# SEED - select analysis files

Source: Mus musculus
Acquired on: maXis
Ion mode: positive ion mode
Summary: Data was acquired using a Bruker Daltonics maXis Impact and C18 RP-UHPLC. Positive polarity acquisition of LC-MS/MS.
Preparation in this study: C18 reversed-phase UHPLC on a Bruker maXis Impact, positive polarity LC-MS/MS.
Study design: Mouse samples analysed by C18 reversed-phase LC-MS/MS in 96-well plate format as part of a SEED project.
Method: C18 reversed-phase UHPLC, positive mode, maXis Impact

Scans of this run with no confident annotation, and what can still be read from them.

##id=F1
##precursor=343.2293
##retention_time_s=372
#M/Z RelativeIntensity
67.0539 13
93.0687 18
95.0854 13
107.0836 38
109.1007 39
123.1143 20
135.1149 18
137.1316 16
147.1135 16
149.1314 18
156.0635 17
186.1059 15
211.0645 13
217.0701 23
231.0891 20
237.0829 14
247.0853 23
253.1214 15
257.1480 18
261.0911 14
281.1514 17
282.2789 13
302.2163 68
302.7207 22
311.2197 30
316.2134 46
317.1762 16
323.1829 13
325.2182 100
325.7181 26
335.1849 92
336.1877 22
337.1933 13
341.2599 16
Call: Tentative composition C22H31O3+. The call may need more than this one scan. Much of the strong signal is not assigned to this ion.

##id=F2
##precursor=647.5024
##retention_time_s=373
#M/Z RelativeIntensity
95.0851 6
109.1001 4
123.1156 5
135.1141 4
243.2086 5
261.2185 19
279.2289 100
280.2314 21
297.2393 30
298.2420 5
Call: Tentative composition C36H71O9+. Estimated probability 0.57.
Peaks:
m/z 95.0851 C7H11+
m/z 109.1001 C8H13+
m/z 123.1156 C9H15+
m/z 243.2086 C18H27+
m/z 261.2185 C18H29O+
m/z 279.2289 C18H31O2+
m/z 297.2393 C18H33O3+

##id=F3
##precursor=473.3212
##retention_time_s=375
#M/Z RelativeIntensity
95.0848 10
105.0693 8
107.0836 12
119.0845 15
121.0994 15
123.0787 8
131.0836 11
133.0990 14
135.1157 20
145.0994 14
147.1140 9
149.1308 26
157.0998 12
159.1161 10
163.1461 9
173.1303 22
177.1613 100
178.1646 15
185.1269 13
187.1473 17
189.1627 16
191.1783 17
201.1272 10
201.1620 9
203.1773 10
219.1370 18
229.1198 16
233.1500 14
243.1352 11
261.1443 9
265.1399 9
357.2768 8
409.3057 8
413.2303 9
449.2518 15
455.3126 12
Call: C29H45O5+; most likely C29H44O5 as [M+H]+. No structure assigned. Much of the strong signal is not assigned to this ion.

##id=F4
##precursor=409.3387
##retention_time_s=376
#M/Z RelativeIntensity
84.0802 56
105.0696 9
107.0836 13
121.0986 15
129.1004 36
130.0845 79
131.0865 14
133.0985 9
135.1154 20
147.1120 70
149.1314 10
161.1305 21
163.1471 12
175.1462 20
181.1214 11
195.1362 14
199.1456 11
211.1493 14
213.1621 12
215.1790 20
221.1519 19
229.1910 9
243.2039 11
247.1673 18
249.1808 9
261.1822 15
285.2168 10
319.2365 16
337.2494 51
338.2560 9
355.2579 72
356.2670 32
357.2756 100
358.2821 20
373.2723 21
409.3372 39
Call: Tentative composition C24H45N2O3+. A better scan would help confirm this.

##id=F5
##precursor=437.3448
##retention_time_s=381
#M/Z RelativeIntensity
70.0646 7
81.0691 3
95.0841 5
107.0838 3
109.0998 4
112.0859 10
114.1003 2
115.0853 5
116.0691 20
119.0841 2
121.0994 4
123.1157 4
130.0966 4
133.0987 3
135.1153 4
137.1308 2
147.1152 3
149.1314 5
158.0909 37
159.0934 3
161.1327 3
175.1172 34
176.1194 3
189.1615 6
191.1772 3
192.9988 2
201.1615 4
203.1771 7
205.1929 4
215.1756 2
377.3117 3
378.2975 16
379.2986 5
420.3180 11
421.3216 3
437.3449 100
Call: Likely the lipid FA 18:2 amide of arginine (C24H44N4O3, [M+H]+). Estimated probability 0.77.
Peaks:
m/z 70.0646 C4H8N+
m/z 81.0691 C6H9+
m/z 95.0841 C7H11+
m/z 109.0998 C8H13+
m/z 112.0859 C5H10N3+
m/z 115.0853 C5H11N2O+
m/z 119.0841 C9H11+
m/z 121.0994 C9H13+
m/z 123.1157 C9H15+
m/z 130.0966 C5H12N3O+
m/z 135.1153 C10H15+
m/z 137.1308 C10H17+
m/z 147.1152 C11H15+
m/z 149.1314 C11H17+
m/z 158.0909 C6H12N3O2+
m/z 161.1327 C12H17+
m/z 175.1172 C6H15N4O2+
m/z 201.1615 C15H21+
m/z 203.1771 C15H23+
m/z 205.1929 C15H25+
m/z 215.1756 C11H23N2O2+
m/z 378.2975 C23H40NO3+
m/z 420.3180 C24H42N3O3+
m/z 437.3449 precursor

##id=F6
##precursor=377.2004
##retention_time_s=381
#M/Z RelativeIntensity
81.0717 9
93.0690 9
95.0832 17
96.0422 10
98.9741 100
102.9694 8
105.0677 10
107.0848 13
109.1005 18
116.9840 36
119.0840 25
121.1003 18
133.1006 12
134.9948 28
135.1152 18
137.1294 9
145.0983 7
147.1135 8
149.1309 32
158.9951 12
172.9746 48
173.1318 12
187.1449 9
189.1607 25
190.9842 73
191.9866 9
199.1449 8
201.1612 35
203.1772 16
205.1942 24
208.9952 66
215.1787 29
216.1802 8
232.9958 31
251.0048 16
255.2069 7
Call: Fragments with one fitting formula: 133.1006 C10H13+, 109.1005 C8H13+.

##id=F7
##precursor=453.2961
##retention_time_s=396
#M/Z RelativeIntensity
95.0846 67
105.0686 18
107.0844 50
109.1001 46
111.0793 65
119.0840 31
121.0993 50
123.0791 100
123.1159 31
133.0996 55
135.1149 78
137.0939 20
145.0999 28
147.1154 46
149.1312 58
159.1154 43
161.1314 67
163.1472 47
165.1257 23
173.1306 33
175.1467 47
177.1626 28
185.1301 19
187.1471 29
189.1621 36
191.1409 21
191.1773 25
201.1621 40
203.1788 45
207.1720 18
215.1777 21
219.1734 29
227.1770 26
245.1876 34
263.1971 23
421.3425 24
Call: Tentative composition C29H41O4+. Estimated probability 0.69.
Peaks:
m/z 95.0846 C7H11+
m/z 105.0686 C8H9+
m/z 107.0844 C8H11+
m/z 109.1001 C8H13+
m/z 111.0793 C7H11O+
m/z 119.0840 C9H11+
m/z 123.0791 C8H11O+
m/z 123.1159 C9H15+
m/z 133.0996 C10H13+
m/z 145.0999 C11H13+
m/z 147.1154 C11H15+
m/z 149.1312 C11H17+
m/z 159.1154 C12H15+
m/z 161.1314 C12H17+
m/z 163.1472 C12H19+
m/z 165.1257 C11H17O+
m/z 173.1306 C13H17+
m/z 175.1467 C13H19+
m/z 177.1626 C13H21+
m/z 187.1471 C14H19+
m/z 189.1621 C14H21+
m/z 191.1409 C13H19O+
m/z 191.1773 C14H23+
m/z 201.1621 C15H21+
m/z 203.1788 C15H23+
m/z 207.1720 C14H23O+
m/z 215.1777 C16H23+
m/z 219.1734 C15H23O+
m/z 227.1770 C17H23+
m/z 245.1876 C17H25O+

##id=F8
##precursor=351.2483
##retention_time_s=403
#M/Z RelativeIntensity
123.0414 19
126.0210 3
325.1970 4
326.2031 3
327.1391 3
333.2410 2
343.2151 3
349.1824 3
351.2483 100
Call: Tentative composition C19H36NaO4+. Another ion of the same compound would help confirm this. Estimated probability 0.81.
Peaks:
m/z 123.0414 C5H8NaO2+
m/z 333.2410 C19H34NaO3+
m/z 351.2483 precursor

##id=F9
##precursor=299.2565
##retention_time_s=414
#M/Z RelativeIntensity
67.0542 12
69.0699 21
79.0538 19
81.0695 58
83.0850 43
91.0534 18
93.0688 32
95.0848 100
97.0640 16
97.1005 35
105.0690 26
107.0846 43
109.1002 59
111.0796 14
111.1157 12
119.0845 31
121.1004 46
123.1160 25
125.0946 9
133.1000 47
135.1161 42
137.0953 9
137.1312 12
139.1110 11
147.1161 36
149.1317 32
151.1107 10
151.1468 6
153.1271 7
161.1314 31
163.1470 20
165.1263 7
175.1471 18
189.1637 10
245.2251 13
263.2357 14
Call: A weak lead: FA 18:1;O, C18H34O3, [M+H]+. Estimated probability 0.51.
Peaks:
m/z 67.0542 C5H7+
m/z 69.0699 C5H9+
m/z 79.0538 C6H7+
m/z 81.0695 C6H9+
m/z 83.0850 C6H11+
m/z 91.0534 C7H7+
m/z 93.0688 C7H9+
m/z 95.0848 C7H11+
m/z 97.0640 C6H9O+
m/z 97.1005 C7H13+
m/z 105.0690 C8H9+
m/z 107.0846 C8H11+
m/z 109.1002 C8H13+
m/z 111.0796 C7H11O+
m/z 111.1157 C8H15+
m/z 119.0845 C9H11+
m/z 121.1004 C9H13+
m/z 123.1160 C9H15+
m/z 125.0946 C8H13O+
m/z 133.1000 C10H13+
m/z 135.1161 C10H15+
m/z 137.0953 C9H13O+
m/z 137.1312 C10H17+
m/z 139.1110 C9H15O+
m/z 147.1161 C11H15+
m/z 149.1317 C11H17+
m/z 151.1107 C10H15O+
m/z 151.1468 C11H19+
m/z 153.1271 C10H17O+
m/z 161.1314 C12H17+
m/z 163.1470 C12H19+
m/z 245.2251 C18H29+
m/z 263.2357 C18H31O+

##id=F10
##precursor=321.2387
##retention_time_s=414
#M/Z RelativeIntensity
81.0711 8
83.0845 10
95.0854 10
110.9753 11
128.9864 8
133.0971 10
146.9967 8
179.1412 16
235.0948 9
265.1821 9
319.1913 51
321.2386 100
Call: The ion is C18H34NaO3+. Another ion of the same compound would help confirm this.

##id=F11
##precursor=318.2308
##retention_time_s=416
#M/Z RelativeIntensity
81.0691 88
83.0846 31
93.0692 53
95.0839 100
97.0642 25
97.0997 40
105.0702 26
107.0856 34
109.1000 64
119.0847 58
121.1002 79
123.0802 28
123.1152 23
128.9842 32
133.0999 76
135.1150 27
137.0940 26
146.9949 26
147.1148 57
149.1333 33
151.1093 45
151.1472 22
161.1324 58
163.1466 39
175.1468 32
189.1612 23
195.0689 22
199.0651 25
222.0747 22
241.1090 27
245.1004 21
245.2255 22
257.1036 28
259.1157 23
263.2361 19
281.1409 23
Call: Fragments with one fitting formula: 107.0856 C8H11+, 105.0702 C8H9+, 97.0997 C7H13+, 83.0846 C6H11+.

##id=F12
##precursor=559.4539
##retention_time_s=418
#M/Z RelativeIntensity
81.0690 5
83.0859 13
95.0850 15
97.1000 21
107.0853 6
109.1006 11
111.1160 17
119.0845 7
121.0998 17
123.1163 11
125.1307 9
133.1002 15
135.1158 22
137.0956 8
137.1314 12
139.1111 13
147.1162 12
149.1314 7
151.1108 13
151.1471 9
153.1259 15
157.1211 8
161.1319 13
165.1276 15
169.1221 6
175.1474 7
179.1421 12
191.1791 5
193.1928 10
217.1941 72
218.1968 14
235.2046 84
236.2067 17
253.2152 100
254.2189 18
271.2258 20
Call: Tentative composition C32H63O7+. Estimated probability 0.53.
Possible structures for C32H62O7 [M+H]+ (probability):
7% O=C(O)CCCCCCCCC(O)CCCCCCOC(=O)CCCCCCCCC(O)CCCCCCO
6% O=C(O)CCCCCCCCC(CCCCCCO)OC(=O)CCCCCCCCC(O)CCCCCCO
87% not listed
Peaks:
m/z 81.0690 C6H9+
m/z 83.0859 C6H11+
m/z 95.0850 C7H11+
m/z 97.1000 C7H13+
m/z 107.0853 C8H11+
m/z 109.1006 C8H13+
m/z 111.1160 C8H15+
m/z 119.0845 C9H11+
m/z 121.0998 C9H13+
m/z 123.1163 C9H15+
m/z 133.1002 C10H13+
m/z 135.1158 C10H15+
m/z 137.0956 C9H13O+
m/z 137.1314 C10H17+
m/z 139.1111 C9H15O+
m/z 147.1162 C11H15+
m/z 149.1314 C11H17+
m/z 151.1108 C10H15O+
m/z 151.1471 C11H19+
m/z 153.1259 C10H17O+
m/z 157.1211 C9H17O2+
m/z 161.1319 C12H17+
m/z 165.1276 C11H17O+
m/z 169.1221 C10H17O2+
m/z 175.1474 C13H19+
m/z 179.1421 C12H19O+
m/z 191.1791 C14H23+
m/z 217.1941 C16H25+
m/z 235.2046 C16H27O+
m/z 253.2152 C16H29O2+
m/z 271.2258 C16H31O3+

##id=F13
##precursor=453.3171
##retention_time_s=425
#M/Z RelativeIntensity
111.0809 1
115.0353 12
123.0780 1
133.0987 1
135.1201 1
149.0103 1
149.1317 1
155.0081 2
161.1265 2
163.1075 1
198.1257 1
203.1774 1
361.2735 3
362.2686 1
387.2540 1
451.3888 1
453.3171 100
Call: C24H46NaO6+; most likely C24H46O6 as [M+Na]+. No structure assigned. A better scan would help confirm this. Estimated probability 0.92.
Peaks:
m/z 111.0809 C7H11O+
m/z 115.0353 C3H8NaO3+
m/z 123.0780 C6H12NaO+
m/z 149.1317 C11H17+
m/z 163.1075 C9H16NaO+
m/z 361.2735 C23H37O3+
m/z 453.3171 precursor

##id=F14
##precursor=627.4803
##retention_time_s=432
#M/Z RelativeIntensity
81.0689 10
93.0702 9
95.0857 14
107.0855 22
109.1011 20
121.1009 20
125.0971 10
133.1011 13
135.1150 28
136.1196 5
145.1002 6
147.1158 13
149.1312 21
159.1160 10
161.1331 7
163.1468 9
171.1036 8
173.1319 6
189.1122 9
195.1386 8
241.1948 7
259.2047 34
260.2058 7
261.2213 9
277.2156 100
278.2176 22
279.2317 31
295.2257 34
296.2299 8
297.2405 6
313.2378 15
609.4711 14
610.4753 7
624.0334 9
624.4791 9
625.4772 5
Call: C36H67O8+; most likely C36H66O8 as [M+H]+. No structure assigned. Estimated probability 0.74.
Peaks:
m/z 81.0689 C6H9+
m/z 93.0702 C7H9+
m/z 95.0857 C7H11+
m/z 107.0855 C8H11+
m/z 109.1011 C8H13+
m/z 121.1009 C9H13+
m/z 133.1011 C10H13+
m/z 145.1002 C11H13+
m/z 147.1158 C11H15+
m/z 149.1312 C11H17+
m/z 159.1160 C12H15+
m/z 161.1331 C12H17+
m/z 163.1468 C12H19+
m/z 173.1319 C13H17+
m/z 189.1122 C9H17O4+
m/z 195.1386 C12H19O2+
m/z 241.1948 C18H25+
m/z 259.2047 C18H27O+
m/z 261.2213 C18H29O+
m/z 277.2156 C18H29O2+
m/z 279.2317 C18H31O2+
m/z 295.2257 C18H31O3+
m/z 297.2405 C18H33O3+
m/z 313.2378 C18H33O4+
m/z 609.4711 C36H65O7+

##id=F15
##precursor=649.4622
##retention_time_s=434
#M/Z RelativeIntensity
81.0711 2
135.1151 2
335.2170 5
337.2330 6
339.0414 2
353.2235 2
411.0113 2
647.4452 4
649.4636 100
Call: Tentative composition C36H66NaO8+. Another ion of the same compound would help confirm this. Estimated probability 0.76.
Peaks:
m/z 335.2170 C18H32NaO4+
m/z 337.2330 C18H34NaO4+
m/z 649.4636 precursor
